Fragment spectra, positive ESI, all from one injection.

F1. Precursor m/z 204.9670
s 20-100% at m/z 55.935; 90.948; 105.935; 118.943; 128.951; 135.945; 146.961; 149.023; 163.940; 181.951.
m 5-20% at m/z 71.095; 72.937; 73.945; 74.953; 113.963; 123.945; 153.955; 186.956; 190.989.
Reads as inorganic or metal-containing ion. Confidence 0.80. Retention time: 1.5 min.

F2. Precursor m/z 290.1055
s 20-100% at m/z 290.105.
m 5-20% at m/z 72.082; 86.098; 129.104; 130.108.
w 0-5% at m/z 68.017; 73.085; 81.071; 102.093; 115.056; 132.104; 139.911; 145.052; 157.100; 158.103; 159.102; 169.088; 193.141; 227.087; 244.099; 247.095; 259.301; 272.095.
Mass differences fit H2O to 272.095, CH2O2 to 244.099. By mass alone: 159.102 C8H15O3+, 157.100 C12H13+. Formula: undetermined. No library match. Retention time: 3.8 min.

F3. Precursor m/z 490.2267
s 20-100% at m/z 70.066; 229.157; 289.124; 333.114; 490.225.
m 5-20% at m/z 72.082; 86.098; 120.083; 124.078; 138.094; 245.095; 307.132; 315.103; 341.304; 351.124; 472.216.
Mass differences fit H2O to 472.216. By mass alone: 72.082 C4H10N+. Formula: undetermined. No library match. Retention time: 4.3 min.

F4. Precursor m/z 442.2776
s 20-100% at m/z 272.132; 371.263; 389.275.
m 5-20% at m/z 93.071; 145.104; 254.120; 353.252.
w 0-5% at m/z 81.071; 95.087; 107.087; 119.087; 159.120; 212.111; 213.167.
Best ion formula, uncertain: C21H41NNaO7+. This ion alone may not settle the call. Some main peaks are unassigned, so the spectrum may be mixed. Retention time: 5.6 min.

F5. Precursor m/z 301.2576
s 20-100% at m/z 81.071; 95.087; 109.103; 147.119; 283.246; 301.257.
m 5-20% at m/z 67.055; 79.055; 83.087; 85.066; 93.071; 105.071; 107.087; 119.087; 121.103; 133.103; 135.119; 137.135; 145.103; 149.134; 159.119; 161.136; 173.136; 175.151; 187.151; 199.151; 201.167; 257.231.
Mass differences fit H2O to 283.246. Formula: undetermined. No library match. Retention time: 7.7 min.

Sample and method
Species: Mus musculus
Acquired on: Q Exactive
Project: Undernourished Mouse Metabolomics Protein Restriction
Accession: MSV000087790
